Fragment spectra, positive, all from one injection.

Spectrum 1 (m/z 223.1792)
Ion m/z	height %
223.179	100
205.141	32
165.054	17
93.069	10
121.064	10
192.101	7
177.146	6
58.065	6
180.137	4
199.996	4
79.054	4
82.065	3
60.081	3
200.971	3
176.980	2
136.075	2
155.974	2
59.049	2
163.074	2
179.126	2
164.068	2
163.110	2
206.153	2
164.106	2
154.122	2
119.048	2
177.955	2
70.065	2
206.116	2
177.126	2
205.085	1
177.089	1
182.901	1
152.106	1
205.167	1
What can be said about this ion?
Ion formula probably C13H23N2O+. Retention time: 3.6 min.

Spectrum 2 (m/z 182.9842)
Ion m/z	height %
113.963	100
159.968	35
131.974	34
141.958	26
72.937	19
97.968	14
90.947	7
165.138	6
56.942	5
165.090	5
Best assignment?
Likely inorganic or metal-containing ion. Retention time: 3.6 min.

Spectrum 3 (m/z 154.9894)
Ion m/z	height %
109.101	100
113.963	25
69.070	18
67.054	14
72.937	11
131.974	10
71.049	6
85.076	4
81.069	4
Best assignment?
Reads as iron adduct ion (FeC4H7N2O+). A better scan would help confirm this. Retention time: 3.6 min.

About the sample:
Source given for the study: environmental samples
Extract: PPL solid-phase extraction
Material: algae extract
Method: laboratory 30
Title: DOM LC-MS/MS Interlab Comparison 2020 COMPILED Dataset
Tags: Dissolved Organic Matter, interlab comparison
